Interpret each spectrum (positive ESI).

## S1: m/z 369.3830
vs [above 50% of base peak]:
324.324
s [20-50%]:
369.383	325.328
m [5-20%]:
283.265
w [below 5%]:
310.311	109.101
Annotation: [M+H]+ of C23H48N2O; probably Stearamidopropyl dimethylamine, CCCCCCCCCCCCCCCCCC(=O)NCCCN(C)C or a near isomer. (p = 0.80). Retention 518 s.
Candidates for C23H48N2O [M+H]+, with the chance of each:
Stearamidopropyl dimethylamine, CCCCCCCCCCCCCCCCCC(=O)NCCCN(C)C: 80%
none of these: 20%
Fragment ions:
m/z 310.311 C20H40NO+ loss of C3H9N
m/z 324.324 C21H42NO+ loss of C2H7N
m/z 369.383 C23H49N2O+ precursor

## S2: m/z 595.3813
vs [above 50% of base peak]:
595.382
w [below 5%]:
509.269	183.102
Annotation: Ion formula C33H55O9+; adduct and structure open. A better scan would help confirm this. (p = 0.91). Retention 505 s.
Candidates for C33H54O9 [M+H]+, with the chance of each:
CC(C)CCC(O)C(C)C1C(OC2OC(CO)C(O)C(O)C2O)CC2C3CC=C4CC(O)CCC4(C)C3CC(=O)C21C: 30%
none of these: 70%
Fragment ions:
m/z 183.102 C10H15O3+
m/z 509.269 C27H41O9+ loss of C6H14
m/z 595.382 C33H55O9+ precursor

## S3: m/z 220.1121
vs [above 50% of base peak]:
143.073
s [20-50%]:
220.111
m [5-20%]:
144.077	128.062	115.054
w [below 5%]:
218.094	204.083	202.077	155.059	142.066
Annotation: [M+H]+ of C16H13N; best candidate, uncertain: N-Phenyl-1-naphthylamine, c1ccc(Nc2cccc3ccccc23)cc1. (p = 0.58). Retention 479 s.
Candidates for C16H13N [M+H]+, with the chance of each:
N-Phenyl-1-naphthylamine, c1ccc(Nc2cccc3ccccc23)cc1: 58%
N-Phenyl-2-naphthylamine, c1ccc(Nc2ccc3ccccc3c2)cc1: 28%
C1=CC(=CNc2ccc3ccccc3c2)C=C1: 4%
none of these: 10%
Fragment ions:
m/z 115.054 C9H7+ loss of C7H7N
m/z 220.111 C16H14N+ precursor

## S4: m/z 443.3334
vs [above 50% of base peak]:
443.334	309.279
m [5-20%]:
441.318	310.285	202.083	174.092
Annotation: Ion formula probably C23H48NaO6+. This ion alone may not settle the call. (p = 0.70). Retention 528 s.

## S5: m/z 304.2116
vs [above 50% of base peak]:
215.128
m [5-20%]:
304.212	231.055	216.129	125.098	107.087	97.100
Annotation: Likely formula C15H30NO5 ([M]+, ion C15H30NO5+). (p = 0.79). Retention 228 s.
Candidates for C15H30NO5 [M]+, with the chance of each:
C[N+](C)(CCO)CCOC(=O)CCCCCCCC(=O)O (in silico): 18%
none of these: 82%
Fragment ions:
m/z 97.100 C7H13+
m/z 125.098 C8H13O+ loss of C7H17NO4
m/z 215.128 C11H19O4+ loss of C4H11NO
m/z 304.212 C15H30NO5+ precursor

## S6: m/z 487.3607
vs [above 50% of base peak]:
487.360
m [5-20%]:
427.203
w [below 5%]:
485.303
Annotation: Ion formula C25H52NaO7+; adduct and structure open. This ion alone may not settle the call. Retention 536 s.

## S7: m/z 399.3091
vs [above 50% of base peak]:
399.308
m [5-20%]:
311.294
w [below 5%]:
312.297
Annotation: [M+Na]+ of C21H44O5; a weak lead is 2-[2-[2-(2-tridecan-7-yloxyethoxy)ethoxy]ethoxy]ethanol, CCCCCCC(CCCCCC)OCCOCCOCCOCCO or something close to it. This ion alone may not settle the call. (p = 0.52). Retention 556 s.
Fragment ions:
m/z 311.294 C20H39O2+ loss of CH5NaO3
m/z 399.308 C21H44NaO5+ precursor

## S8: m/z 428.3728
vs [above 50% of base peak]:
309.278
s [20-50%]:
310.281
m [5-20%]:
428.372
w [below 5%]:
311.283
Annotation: [M]+ of C25H50NO4; a weak lead is CCCCCCCCC=CCCCCCCCC(=O)OCC[N+](C)(CCO)CCO or something close to it. (p = 0.59). Retention 498 s.
Candidates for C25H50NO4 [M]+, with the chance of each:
CCCCCCCCC=CCCCCCCCC(=O)OCC[N+](C)(CCO)CCO: 59%
none of these: 41%
Fragment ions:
m/z 309.278 C20H37O2+ loss of C5H13NO2
m/z 428.372 C25H50NO4+ precursor

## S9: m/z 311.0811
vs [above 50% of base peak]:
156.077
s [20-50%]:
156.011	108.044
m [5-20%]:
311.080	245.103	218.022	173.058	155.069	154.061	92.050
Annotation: Likely Sulfadimethoxine, COc1cc(NS(=O)(=O)c2ccc(N)cc2)nc(OC)n1 (C12H14N4O4S, [M+H]+). (p = 0.78). Retention 287 s.
Candidates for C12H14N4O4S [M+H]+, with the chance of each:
Sulfadimethoxine, COc1cc(NS(=O)(=O)c2ccc(N)cc2)nc(OC)n1: 78%
sulphamoprine, COc1cc(OC)nc(NS(=O)(=O)c2ccc(N)cc2)n1: 9%
Sulfadoxine, COc1ncnc(NS(=O)(=O)c2ccc(N)cc2)c1OC: 5%
none of these: 8%
Fragment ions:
m/z 92.050 C6H6N+ (piece *c1ccc(N)cc1)
m/z 108.044 C6H6NO+
m/z 154.061 C6H8N3O2+ (piece *Nc1cc(OC)nc(OC)n1)
m/z 156.011 C6H6NO2S+ (piece *S(=O)(=O)c1ccc(N)cc1)
m/z 156.077 C6H10N3O2+ (piece *Nc1cc(OC)nc(OC)n1)
m/z 218.022 C6H8N3O4S+ (piece *S(=O)(=O)Nc1cc(OC)nc(OC)n1)
m/z 245.103 C12H13N4O2+ loss of H2O2S
m/z 311.080 C12H15N4O4S+ precursor

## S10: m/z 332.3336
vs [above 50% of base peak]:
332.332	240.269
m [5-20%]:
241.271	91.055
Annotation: [M]+ of C23H42N; a weak lead is dodecyl-[(4-ethylphenyl)methyl]-dimethylazanium, CCCCCCCCCCCC[N+](C)(C)Cc1ccc(CC)cc1 or something close to it. A better scan would help confirm this. (p = 0.54). Retention 502 s.
Candidates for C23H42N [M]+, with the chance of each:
dodecyl-[(4-ethylphenyl)methyl]-dimethylazanium, CCCCCCCCCCCC[N+](C)(C)Cc1ccc(CC)cc1: 54%
none of these: 46%
Fragment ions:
m/z 91.055 C7H7+
m/z 240.269 C16H34N+ loss of C7H8
m/z 332.332 C23H42N+ precursor

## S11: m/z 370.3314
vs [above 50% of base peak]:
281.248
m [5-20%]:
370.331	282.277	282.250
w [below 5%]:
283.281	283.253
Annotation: Likely formula C22H44NO3 ([M]+, ion C22H44NO3+). (p = 0.81). Retention 468 s.
Candidates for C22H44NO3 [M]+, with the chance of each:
CCCCCCC=CCCCCCCCC(=O)OCC[N+](C)(C)CCO (in silico): 19%
none of these: 81%
Fragment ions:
m/z 281.248 C18H33O2+ loss of C4H11NO
m/z 282.277 C18H36NO+ loss of C4H8O2
m/z 370.331 C22H44NO3+ precursor

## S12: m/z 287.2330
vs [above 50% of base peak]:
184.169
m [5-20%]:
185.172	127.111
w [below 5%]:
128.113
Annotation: Likely carboxymethyl-dimethyl-[3-(octanoylamino)propyl]azanium, CCCCCCCC(=O)NCCC[N+](C)(C)CC(=O)[O-] (C15H30N2O3, [M+H]+). (p = 0.82). Retention 270 s.
Candidates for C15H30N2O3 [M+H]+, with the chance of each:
carboxymethyl-dimethyl-[3-(octanoylamino)propyl]azanium, CCCCCCCC(=O)NCCC[N+](C)(C)CC(=O)[O-]: 82%
none of these: 18%
Fragment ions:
m/z 127.111 C8H15O+ (piece *C(=O)CCCCCCC)
m/z 184.169 C11H22NO+ (piece *CCCNC(=O)CCCCCCC)

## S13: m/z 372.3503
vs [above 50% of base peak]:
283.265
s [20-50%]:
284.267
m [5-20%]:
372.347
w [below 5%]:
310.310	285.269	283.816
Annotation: [M]+ of C22H46NO3; a weak lead is 2-hexadecanoyloxyethyl-(2-hydroxyethyl)-dimethylazanium, CCCCCCCCCCCCCCCC(=O)OCC[N+](C)(C)CCO or something close to it. (p = 0.63). Retention 499 s.
Candidates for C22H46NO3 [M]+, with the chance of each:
2-hexadecanoyloxyethyl-(2-hydroxyethyl)-dimethylazanium, CCCCCCCCCCCCCCCC(=O)OCC[N+](C)(C)CCO: 63%
none of these: 37%
Fragment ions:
m/z 283.265 C18H35O2+ loss of C4H11NO
m/z 372.347 C22H46NO3+ precursor

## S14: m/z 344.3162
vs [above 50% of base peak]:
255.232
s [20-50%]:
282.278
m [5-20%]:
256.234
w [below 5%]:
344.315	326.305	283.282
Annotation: Ion formula probably C20H42NO3+. (p = 0.74). Retention 455 s.
Fragment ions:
m/z 255.232 C16H31O2+ loss of C4H11NO
m/z 282.278 C18H36NO+ loss of C2H6O2
m/z 344.315 C20H42NO3+ precursor

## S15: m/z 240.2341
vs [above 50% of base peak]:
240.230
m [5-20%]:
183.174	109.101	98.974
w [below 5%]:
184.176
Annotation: Ion formula C15H30NO+; adduct and structure open. A better scan would help confirm this. (p = 0.93). Retention 375 s.
Fragment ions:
m/z 109.101 C8H13+ loss of C7H17NO
m/z 183.174 C12H23O+ loss of C3H7N
m/z 240.230 C15H30NO+ precursor

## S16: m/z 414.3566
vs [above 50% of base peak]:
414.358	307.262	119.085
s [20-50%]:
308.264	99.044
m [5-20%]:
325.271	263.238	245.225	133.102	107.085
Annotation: Ion formula probably C24H48NO4+. Retention 418 s.

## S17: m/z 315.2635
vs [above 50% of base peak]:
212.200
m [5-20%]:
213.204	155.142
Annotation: [M+H]+ of C17H34N2O3; best candidate, uncertain: 2-[3-(decanoylamino)propyl-dimethylazaniumyl]acetate, CCCCCCCCCC(=O)NCCC[N+](C)(C)CC(=O)[O-]. (p = 0.54). Retention 327 s.
Candidates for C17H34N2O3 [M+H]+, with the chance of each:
2-[3-(decanoylamino)propyl-dimethylazaniumyl]acetate, CCCCCCCCCC(=O)NCCC[N+](C)(C)CC(=O)[O-]: 54%
none of these: 46%
Fragment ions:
m/z 155.142 C10H19O+ loss of C7H16N2O2
m/z 212.200 C13H26NO+ loss of C4H9NO2

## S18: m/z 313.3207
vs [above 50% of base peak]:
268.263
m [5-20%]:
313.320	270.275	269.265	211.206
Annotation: [M+H]+ of C19H40N2O; probably N-[3-(dimethylamino)propyl]tetradecanamide, CCCCCCCCCCCCCC(=O)NCCCN(C)C or a near isomer. (p = 0.81). Retention 425 s.
Candidates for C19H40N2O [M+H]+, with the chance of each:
N-[3-(dimethylamino)propyl]tetradecanamide, CCCCCCCCCCCCCC(=O)NCCCN(C)C: 81%
none of these: 19%
Fragment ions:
m/z 211.206 C14H27O+ loss of C5H14N2
m/z 268.263 C17H34NO+ loss of C2H7N
m/z 313.320 C19H41N2O+ precursor

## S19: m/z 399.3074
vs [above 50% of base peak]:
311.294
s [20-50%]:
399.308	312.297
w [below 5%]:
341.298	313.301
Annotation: [M+Na]+ of C21H44O5; a weak lead is 2-[2-[2-(2-tridecan-7-yloxyethoxy)ethoxy]ethoxy]ethanol, CCCCCCC(CCCCCC)OCCOCCOCCOCCO or something close to it. This ion alone may not settle the call. (p = 0.51). Retention 538 s.
Fragment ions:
m/z 311.294 C20H39O2+ loss of CH5NaO3
m/z 399.308 C21H44NaO5+ precursor

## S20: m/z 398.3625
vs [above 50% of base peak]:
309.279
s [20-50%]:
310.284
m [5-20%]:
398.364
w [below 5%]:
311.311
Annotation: [M]+ of C24H48NO3; a weak lead is CCCCCCCCC=CCCCCCCCC(=O)OCC[N+](C)(C)CCO or something close to it. (p = 0.58). Retention 508 s.
Candidates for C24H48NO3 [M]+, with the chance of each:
CCCCCCCCC=CCCCCCCCC(=O)OCC[N+](C)(C)CCO: 58%
none of these: 42%
Fragment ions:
m/z 309.279 C20H37O2+ loss of C4H11NO
m/z 398.364 C24H48NO3+ precursor

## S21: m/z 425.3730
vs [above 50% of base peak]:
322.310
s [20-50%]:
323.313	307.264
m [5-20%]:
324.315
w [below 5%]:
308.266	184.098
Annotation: [M+H]+ of C25H48N2O3; a weak lead is CCCCCCCCC=CCCCCCCCC(=O)NCCC[N+](C)(C)CC(=O)[O-] or something close to it. (p = 0.68). Retention 480 s.
Candidates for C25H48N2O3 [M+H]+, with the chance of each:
CCCCCCCCC=CCCCCCCCC(=O)NCCC[N+](C)(C)CC(=O)[O-]: 68%
none of these: 32%
Fragment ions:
m/z 184.098 C9H14NO3+
m/z 307.264 C20H35O2+ loss of C5H14N2O
m/z 322.310 C21H40NO+ loss of C4H9NO2

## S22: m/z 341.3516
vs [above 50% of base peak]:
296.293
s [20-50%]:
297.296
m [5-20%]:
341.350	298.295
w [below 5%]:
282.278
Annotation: [M+H]+ of C21H44N2O; probably N-[3-(dimethylamino)propyl]hexadecanamide, CCCCCCCCCCCCCCCC(=O)NCCCN(C)C or a near isomer. (p = 0.74). Retention 472 s.
Candidates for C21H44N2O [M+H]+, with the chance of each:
N-[3-(dimethylamino)propyl]hexadecanamide, CCCCCCCCCCCCCCCC(=O)NCCCN(C)C: 74%
none of these: 26%
Fragment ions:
m/z 282.278 C18H36NO+ loss of C3H9N
m/z 296.293 C19H38NO+ loss of C2H7N
m/z 341.350 C21H45N2O+ precursor

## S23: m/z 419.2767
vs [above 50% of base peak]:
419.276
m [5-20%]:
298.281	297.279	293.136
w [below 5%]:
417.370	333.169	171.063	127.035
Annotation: Ion formula probably C23H40NaO5+. This ion alone may not settle the call. (p = 0.74). Retention 511 s.
Fragment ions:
m/z 127.035 C4H8NaO3+
m/z 293.136 C14H22NaO5+ loss of C9H18
m/z 297.279 C19H37O2+ loss of C4H3NaO3
m/z 333.169 C17H26NaO5+ loss of C6H14
m/z 419.276 C23H40NaO5+ precursor

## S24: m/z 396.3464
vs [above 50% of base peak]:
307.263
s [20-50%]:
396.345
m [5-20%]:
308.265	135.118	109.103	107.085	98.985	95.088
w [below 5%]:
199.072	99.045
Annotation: Ion formula probably C24H46NO3+. (p = 0.63). Retention 484 s.
Candidates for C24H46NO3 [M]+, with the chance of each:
CCCCCC=CCC=CCCCCCCCC(=O)OCC[N+](C)(C)CCO (in silico): 16%
none of these: 84%
Fragment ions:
m/z 99.045 C5H7O2+
m/z 107.085 C8H11+
m/z 109.103 C8H13+
m/z 135.118 C10H15+
m/z 307.263 C20H35O2+ loss of C4H11NO
m/z 396.345 C24H46NO3+ precursor

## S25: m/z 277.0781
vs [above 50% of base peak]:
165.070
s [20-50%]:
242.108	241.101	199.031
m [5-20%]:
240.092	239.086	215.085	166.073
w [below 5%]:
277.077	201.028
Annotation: Likely (2-Chlorophenyl)diphenylmethanol, OC(c1ccccc1)(c1ccccc1)c1ccccc1Cl (C19H15ClO, [M+H-H2O]+). (p = 0.76). Retention 352 s.
Candidates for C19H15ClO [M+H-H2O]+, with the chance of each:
(2-Chlorophenyl)diphenylmethanol, OC(c1ccccc1)(c1ccccc1)c1ccccc1Cl: 76%
none of these: 24%
Fragment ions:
m/z 165.070 C13H9+ loss of C6H5Cl
m/z 199.031 C13H8Cl+ loss of C6H6
m/z 215.085 C17H11+ loss of C2H3Cl
m/z 241.101 C19H13+ loss of HCl
m/z 277.077 C19H14Cl+ precursor

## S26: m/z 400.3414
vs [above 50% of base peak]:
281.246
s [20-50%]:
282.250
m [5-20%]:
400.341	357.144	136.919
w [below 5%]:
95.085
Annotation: Ion formula probably C23H46NO4+. (p = 0.74). Retention 459 s.
Candidates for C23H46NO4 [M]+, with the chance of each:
2-[(3S)-3-acetyloxyhexadecanoyl]oxyethyl-trimethylazanium, CCCCCCCCCCCCCC(CC(=O)OCC[N+](C)(C)C)OC(C)=O: 16%
none of these: 84%
Fragment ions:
m/z 95.085 C7H11+
m/z 281.246 C18H33O2+ loss of C5H13NO2
m/z 400.341 C23H46NO4+ precursor

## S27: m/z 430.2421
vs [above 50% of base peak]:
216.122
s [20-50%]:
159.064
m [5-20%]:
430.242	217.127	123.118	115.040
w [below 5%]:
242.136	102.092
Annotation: Likely COC(=O)CCC(=O)OCCN1C(C)(C)CC(OC(=O)CCC(=O)OC)CC1(C)C (C21H35NO8, [M+H]+). (p = 0.78). Retention 249 s.
Candidates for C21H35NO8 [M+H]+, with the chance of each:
COC(=O)CCC(=O)OCCN1C(C)(C)CC(OC(=O)CCC(=O)OC)CC1(C)C: 78%
none of these: 22%
Fragment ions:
m/z 102.092 C5H12NO+
m/z 115.040 C5H7O3+ (piece *C(=O)CCC(=O)OC)
m/z 123.118 C9H15+
m/z 159.064 C7H11O4+ (piece *CCOC(=O)CCC(=O)OC)
m/z 216.122 C10H18NO4+
m/z 242.136 C12H20NO4+ loss of C9H16O4
m/z 430.242 C21H36NO8+ precursor

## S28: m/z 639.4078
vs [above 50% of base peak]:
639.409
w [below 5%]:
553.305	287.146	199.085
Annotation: Ion formula probably C33H60NaO10+. A better scan would help confirm this. Retention 504 s.

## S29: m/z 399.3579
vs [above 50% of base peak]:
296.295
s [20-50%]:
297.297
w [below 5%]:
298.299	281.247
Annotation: [M+H]+ of C23H46N2O3; probably pendecamaine, CCCCCCCCCCCCCCCC(=O)NCCC[N+](C)(C)CC(=O)[O-] or a near isomer. (p = 0.80). Retention 468 s.
Candidates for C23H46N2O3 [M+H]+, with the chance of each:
pendecamaine, CCCCCCCCCCCCCCCC(=O)NCCC[N+](C)(C)CC(=O)[O-]: 80%
none of these: 20%
Fragment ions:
m/z 296.295 C19H38NO+ loss of C4H9NO2

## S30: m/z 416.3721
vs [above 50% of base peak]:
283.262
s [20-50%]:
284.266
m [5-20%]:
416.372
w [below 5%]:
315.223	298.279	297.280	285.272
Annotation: Ion formula probably C24H50NO4+. (p = 0.71). Retention 517 s.
Fragment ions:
m/z 283.262 C18H35O2+ loss of C6H15NO2
m/z 297.280 C19H37O2+ loss of C5H13NO2
m/z 416.372 C24H50NO4+ precursor

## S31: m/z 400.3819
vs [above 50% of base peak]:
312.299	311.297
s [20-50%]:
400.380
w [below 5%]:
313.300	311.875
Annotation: [M]+ of C24H50NO3; a weak lead is 2-hydroxyethyl-dimethyl-(2-octadecanoyloxyethyl)azanium, CCCCCCCCCCCCCCCCCC(=O)OCC[N+](C)(C)CCO or something close to it. (p = 0.59). Retention 543 s.
Candidates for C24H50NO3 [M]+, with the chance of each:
2-hydroxyethyl-dimethyl-(2-octadecanoyloxyethyl)azanium, CCCCCCCCCCCCCCCCCC(=O)OCC[N+](C)(C)CCO: 59%
none of these: 41%
Fragment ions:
m/z 311.297 C20H39O2+ loss of C4H11NO
m/z 400.380 C24H50NO3+ precursor

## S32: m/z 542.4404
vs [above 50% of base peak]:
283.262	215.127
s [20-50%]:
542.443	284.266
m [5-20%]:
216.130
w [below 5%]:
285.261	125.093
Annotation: Ion formula probably C31H60NO6+. (p = 0.67). Retention 532 s.
Candidates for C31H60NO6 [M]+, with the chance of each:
CCCCCCCCCCCCCCCC(=O)OCC[N+](C)(C)CCOC(=O)CCCCCCCC(=O)O (in silico): 15%
none of these: 85%
Fragment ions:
m/z 215.127 C11H19O4+
m/z 283.262 C18H35O2+
m/z 542.443 C31H60NO6+ precursor

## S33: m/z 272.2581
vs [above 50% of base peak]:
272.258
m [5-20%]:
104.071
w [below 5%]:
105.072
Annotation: Ion formula C16H34NO2+; adduct and structure open. (p = 1.00). Retention 391 s.
Candidates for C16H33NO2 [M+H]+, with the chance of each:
2-(Dodecyldimethylammonio)acetate, CCCCCCCCCCCC[N+](C)(C)CC(=O)[O-]: 30%
none of these: 70%
Fragment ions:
m/z 104.071 C4H10NO2+ loss of C12H24
m/z 272.258 C16H34NO2+ precursor

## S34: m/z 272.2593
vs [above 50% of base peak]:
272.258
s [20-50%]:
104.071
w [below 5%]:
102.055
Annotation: Ion formula C16H34NO2+; adduct and structure open. (p = 1.00). Retention 393 s.
Candidates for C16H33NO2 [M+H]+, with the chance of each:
2-(Dodecyldimethylammonio)acetate, CCCCCCCCCCCC[N+](C)(C)CC(=O)[O-]: 30%
none of these: 70%
Fragment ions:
m/z 102.055 C4H8NO2+ loss of C12H26
m/z 104.071 C4H10NO2+ loss of C12H24
m/z 272.258 C16H34NO2+ precursor

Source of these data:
Species named by the depositors: Homo sapiens
Mass spectrometer: maXis
Health: no asthma
Material: child mattress dust
Project: Mattress Dust
MassIVE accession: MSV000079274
